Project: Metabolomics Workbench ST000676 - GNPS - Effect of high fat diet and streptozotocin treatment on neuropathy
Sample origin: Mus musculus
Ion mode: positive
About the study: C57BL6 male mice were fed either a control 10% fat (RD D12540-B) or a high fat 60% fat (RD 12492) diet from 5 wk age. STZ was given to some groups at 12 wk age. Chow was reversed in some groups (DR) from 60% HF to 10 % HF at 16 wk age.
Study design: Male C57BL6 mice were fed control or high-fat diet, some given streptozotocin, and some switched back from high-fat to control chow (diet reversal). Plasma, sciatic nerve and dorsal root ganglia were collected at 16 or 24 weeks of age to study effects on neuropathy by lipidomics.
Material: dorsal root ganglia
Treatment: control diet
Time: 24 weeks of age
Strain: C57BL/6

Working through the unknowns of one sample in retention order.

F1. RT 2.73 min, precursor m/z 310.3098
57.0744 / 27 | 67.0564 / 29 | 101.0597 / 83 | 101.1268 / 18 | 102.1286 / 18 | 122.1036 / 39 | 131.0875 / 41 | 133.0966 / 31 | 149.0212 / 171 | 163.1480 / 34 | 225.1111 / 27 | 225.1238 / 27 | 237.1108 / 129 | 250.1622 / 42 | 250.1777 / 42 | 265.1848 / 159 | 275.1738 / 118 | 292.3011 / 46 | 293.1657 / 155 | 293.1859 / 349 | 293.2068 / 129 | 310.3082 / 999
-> Small ions: 102.1286 C6H16N+. No formula scored well. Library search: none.

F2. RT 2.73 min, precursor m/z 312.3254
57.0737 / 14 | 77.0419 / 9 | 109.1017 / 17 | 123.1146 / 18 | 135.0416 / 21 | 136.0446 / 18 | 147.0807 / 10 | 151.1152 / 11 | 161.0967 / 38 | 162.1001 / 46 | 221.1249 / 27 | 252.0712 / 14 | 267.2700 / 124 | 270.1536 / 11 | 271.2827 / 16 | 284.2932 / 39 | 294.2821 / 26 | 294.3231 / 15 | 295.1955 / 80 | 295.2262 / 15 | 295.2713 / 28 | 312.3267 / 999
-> Tentative composition C20H42NO+.

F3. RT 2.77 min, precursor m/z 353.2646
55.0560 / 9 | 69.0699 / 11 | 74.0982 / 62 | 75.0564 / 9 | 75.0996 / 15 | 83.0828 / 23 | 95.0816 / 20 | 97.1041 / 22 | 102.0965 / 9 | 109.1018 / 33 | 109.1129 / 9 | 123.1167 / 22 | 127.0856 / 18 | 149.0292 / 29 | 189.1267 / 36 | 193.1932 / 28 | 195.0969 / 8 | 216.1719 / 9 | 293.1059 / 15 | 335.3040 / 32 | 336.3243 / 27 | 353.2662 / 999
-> Tentative composition C19H38NaO4+. This ion alone may not settle the call.

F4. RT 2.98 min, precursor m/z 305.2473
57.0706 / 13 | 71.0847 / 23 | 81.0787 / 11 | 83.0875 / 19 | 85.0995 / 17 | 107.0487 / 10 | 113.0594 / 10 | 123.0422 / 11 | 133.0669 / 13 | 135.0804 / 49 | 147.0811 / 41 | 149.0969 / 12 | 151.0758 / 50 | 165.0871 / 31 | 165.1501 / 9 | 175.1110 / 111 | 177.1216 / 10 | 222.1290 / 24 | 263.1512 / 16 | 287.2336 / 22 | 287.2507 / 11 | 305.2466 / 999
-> Tentative composition C20H33O2+. A better scan would help confirm this.
Peak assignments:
57.0706 C4H9+
71.0847 C5H11+
107.0487 C7H7O+
113.0594 C6H9O2+
135.0804 C9H11O+
147.0811 C10H11O+
149.0969 C10H13O+
151.0758 C9H11O2+
175.1110 C12H15O+
305.2466 C20H33O2+ precursor

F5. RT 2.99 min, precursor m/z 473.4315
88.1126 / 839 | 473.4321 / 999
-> Small ions: 88.1126 C5H14N+. Formula candidates: C27H57N2O4+, score 0.70. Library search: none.

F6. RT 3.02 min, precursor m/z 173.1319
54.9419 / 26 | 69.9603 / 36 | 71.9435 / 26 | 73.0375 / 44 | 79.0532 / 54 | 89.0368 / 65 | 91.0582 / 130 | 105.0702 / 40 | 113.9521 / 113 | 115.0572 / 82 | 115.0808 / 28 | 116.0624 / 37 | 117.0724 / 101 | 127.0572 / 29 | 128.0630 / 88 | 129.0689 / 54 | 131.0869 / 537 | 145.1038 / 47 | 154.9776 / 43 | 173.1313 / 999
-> Tentative composition C13H17+. A better scan would help confirm this.

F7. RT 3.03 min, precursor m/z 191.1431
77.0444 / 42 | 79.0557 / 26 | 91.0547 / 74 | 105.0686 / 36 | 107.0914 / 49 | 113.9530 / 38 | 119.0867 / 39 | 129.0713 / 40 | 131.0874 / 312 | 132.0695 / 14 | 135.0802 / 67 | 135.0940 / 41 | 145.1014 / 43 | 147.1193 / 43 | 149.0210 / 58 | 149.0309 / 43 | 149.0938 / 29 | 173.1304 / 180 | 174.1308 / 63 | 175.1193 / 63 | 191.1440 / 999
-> C13H19O+; most likely C13H18O as [M+H]+. No structure assigned.

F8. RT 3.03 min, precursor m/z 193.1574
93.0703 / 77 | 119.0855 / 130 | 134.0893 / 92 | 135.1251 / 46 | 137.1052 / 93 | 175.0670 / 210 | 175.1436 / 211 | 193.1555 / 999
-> Small ions: 119.0855 C9H11+, 93.0703 C7H9+. No formula scored well. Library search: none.

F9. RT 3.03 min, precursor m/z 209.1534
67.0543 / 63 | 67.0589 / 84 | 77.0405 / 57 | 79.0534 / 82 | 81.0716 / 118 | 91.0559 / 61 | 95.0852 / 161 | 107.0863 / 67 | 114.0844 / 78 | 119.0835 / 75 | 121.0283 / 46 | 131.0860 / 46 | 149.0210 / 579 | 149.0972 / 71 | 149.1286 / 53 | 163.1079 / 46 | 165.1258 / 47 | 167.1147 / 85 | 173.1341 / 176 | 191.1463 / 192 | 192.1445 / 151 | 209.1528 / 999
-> The ion is C13H21O2+.

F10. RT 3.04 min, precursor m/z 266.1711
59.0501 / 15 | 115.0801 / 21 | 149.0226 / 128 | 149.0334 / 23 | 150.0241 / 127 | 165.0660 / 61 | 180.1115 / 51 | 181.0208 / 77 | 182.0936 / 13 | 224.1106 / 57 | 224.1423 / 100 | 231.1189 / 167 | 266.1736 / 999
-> Tentative composition C13H25NNaO3+. This ion alone may not settle the call.

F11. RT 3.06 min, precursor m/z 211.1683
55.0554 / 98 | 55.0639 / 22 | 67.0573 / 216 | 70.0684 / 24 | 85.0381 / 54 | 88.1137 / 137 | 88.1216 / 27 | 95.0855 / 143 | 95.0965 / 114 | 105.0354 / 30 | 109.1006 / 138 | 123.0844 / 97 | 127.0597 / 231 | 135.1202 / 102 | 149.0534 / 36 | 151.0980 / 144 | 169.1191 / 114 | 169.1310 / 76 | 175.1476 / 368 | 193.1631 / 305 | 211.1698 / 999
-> The ion is C13H23O2+. A better scan would help confirm this.

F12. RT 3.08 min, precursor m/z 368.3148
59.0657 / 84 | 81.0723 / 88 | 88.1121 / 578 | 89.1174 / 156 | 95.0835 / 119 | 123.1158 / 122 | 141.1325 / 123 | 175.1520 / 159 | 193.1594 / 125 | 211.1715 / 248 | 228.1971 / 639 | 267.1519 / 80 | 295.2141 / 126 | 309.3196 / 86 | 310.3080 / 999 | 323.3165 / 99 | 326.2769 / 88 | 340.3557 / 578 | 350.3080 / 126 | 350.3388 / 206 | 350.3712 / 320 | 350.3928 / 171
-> Tentative composition C22H42NO3+.

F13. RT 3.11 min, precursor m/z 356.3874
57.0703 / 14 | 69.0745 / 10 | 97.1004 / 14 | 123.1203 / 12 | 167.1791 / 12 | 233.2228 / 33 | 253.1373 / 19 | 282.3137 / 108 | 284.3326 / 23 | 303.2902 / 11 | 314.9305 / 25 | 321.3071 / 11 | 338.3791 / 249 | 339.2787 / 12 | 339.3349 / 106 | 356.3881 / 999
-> C23H50NO+; most likely C23H49NO as [M+H]+. No structure assigned. A better scan would help confirm this.
Peak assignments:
57.0703 C4H9+
97.1004 C7H13+
167.1791 C12H23+
282.3137 C19H40N+
284.3326 C19H42N+
338.3791 C23H48N+
356.3881 C23H50NO+ precursor

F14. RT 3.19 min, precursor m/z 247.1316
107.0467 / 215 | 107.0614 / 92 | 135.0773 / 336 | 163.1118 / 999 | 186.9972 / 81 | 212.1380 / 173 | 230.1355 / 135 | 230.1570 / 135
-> Tentative composition C15H19O3+. A better scan would help confirm this.
Peak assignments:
163.1118 C11H15O+

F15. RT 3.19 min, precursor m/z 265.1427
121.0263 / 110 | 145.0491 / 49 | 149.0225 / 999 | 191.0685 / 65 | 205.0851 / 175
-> Tentatively CCCCOC(=O)c1ccccc1C(=O)OCCC or a related isomer (C15H20O4, [M+H]+). Class: Benzene and substituted derivatives.
Chance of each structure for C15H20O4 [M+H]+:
CCCCOC(=O)c1ccccc1C(=O)OCCC, p=26%
not listed, p=74%
Peak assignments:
145.0491 C6H9O4+
149.0225 C8H5O3+
205.0851 C12H13O3+
